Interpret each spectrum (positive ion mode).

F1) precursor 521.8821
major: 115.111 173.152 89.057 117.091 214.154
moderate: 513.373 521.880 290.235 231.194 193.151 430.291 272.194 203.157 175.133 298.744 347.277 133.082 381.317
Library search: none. No confident formula. Retention time: 8.6 min.

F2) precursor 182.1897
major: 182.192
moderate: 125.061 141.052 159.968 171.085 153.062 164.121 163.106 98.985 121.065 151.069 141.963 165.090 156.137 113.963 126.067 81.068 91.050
Tentative composition C12H24N+. A better scan would help confirm this. Some main peaks are unassigned, so the spectrum may be mixed. Retention time: 2.9 min.

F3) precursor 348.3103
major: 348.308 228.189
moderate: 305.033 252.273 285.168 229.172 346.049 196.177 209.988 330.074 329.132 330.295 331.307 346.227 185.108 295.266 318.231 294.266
Tentative composition C19H42NO4+. Another ion of the same compound would help confirm this. Some main peaks are unassigned, so the spectrum may be mixed. Retention time: 5.3 min.

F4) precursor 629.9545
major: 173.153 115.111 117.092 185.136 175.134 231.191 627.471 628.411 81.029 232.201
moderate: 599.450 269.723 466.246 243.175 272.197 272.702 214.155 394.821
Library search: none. No confident formula. Small ions: 117.092 C6H13O2+. Retention time: 9.4 min.

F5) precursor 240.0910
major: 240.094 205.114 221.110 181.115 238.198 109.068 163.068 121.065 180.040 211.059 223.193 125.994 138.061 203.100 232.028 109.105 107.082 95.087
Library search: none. No confident formula. Small ions: 95.087 C7H11+. Retention time: 2.9 min.

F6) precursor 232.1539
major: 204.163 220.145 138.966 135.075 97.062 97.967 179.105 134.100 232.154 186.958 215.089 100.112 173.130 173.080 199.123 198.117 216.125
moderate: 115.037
Tentative composition C11H22NO4+. This spectrum alone may not be enough to confirm it. Some main peaks are unassigned, so the spectrum may be mixed. Retention time: 2.5 min.

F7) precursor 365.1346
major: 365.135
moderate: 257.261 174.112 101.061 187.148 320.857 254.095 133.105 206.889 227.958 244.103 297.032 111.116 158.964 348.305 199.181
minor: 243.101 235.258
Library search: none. No confident formula. Small ions: 111.116 C8H15+, 101.061 C5H9O2+. Retention time: 9.3 min.

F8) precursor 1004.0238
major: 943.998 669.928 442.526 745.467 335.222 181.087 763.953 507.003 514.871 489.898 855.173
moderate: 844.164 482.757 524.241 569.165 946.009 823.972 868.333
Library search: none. No confident formula. Losses from the precursor: C2H4O2 to 943.998. Retention time: 1.6 min.

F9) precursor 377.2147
major: 189.112 [C9H17O4+ (loss of C9H16O4)] 190.116 171.103 [C9H15O3+]
moderate: 370.737 125.095 [C8H13O+] 362.222 133.088 177.112 [C8H17O4+] 265.158 362.725 146.102 102.069 199.128 181.047 124.077 153.091 [C9H13O2+] 147.844 212.177
Tentative composition C18H33O8+. Another ion of the same compound would help confirm this. Retention time: 3.2 min.

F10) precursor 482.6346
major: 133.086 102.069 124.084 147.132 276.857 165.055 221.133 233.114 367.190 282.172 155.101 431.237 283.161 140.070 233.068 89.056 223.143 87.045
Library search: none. No confident formula. Small ions: 87.045 C4H7O2+. Retention time: 3.9 min.

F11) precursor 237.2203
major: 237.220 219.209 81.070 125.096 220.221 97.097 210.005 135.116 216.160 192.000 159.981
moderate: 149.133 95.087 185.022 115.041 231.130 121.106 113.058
Tentative composition C16H29O+. Retention time: 7.4 min.

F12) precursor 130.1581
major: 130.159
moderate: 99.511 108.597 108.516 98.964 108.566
Tentative composition C8H20N+. A better scan would help confirm this. Retention time: 9.4 min.

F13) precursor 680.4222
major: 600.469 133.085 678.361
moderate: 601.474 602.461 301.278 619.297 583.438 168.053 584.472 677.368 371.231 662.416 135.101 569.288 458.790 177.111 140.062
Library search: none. No confident formula. Losses from the precursor: SO3 to 600.469. Small ions: 135.101 C6H15O3+. Retention time: 6.5 min.

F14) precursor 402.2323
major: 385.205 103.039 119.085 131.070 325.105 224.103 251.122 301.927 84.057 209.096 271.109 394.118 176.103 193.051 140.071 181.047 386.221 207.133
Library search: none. No confident formula. Losses from the precursor: NH3 to 385.205. Small ions: 103.039 C4H7O3+. Retention time: 2.6 min.

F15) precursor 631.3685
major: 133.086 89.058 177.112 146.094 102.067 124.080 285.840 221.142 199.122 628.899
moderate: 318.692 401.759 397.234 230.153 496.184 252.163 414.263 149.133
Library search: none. No confident formula. Small ions: 149.133 C11H17+, 89.058 C4H9O2+. Commonly read as 89.058 (polyethylene glycol unit), though other structures fit. Retention time: 4.6 min.

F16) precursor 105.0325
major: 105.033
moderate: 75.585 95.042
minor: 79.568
Tentative composition C7H5O+. A better scan would help confirm this. Retention time: 5.6 min.

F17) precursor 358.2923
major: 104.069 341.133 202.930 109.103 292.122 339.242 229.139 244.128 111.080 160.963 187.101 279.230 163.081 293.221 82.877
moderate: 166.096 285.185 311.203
Tentative composition C20H40NO4+. A better scan would help confirm this. Some main peaks are unassigned, so the spectrum may be mixed. Retention time: 5.7 min.

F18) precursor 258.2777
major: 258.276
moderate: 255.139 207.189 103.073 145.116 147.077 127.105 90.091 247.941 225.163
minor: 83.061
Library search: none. No confident formula. Small ions: 90.091 C4H12NO+. Retention time: 5.0 min.

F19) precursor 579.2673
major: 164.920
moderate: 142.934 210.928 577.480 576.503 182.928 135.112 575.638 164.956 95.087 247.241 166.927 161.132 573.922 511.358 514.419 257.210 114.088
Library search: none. No confident formula. Small ions: 161.132 C12H17+, 95.087 C7H11+. Retention time: 9.3 min.

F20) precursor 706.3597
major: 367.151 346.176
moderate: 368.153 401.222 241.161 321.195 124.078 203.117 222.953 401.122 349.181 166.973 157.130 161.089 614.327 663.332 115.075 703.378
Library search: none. No confident formula. Retention time: 5.7 min.

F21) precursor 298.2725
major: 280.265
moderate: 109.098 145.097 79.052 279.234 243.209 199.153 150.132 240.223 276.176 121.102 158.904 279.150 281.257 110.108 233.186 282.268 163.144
Tentative composition C18H36NO2+. Some main peaks are unassigned, so the spectrum may be mixed. Retention time: 5.3 min.

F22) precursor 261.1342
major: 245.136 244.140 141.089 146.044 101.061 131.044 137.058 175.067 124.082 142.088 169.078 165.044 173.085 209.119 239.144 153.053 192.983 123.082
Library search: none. No confident formula. Small ions: 101.061 C5H9O2+. Retention time: 2.5 min.

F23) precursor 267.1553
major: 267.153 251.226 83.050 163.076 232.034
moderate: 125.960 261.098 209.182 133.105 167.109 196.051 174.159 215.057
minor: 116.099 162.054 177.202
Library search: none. No confident formula. Small ions: 174.159 C8H20N3O+, 83.050 C5H7O+. Retention time: 5.8 min.

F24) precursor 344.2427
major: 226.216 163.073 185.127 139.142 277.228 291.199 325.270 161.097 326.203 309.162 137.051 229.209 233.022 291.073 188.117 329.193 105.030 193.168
Tentative composition C18H34NO5+. A better scan would help confirm this. Some main peaks are unassigned, so the spectrum may be mixed. Retention time: 4.7 min.

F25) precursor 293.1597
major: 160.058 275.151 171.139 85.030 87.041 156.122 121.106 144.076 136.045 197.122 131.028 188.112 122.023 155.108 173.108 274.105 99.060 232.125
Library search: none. No confident formula. Small ions: 85.030 C4H5O2+. Retention time: 2.9 min.

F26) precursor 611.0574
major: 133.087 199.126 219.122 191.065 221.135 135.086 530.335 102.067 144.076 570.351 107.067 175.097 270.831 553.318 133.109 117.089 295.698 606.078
Tentative composition C25H23BrF3N4O4S+. Retention time: 4.0 min.

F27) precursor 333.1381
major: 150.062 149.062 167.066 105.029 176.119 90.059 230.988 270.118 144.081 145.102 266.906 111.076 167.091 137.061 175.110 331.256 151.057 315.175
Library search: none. No confident formula. Small ions: 145.102 C11H13+, 144.081 C10H10N+. Retention time: 2.1 min.

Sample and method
Sample origin: Homo sapiens
MS platform: maXis
This injection: time: week 9; material: skin swab, Face; clinical group: healthy; treatment: personal products resumed; method: C18 positive ESI, maXis Q-TOF
Dataset: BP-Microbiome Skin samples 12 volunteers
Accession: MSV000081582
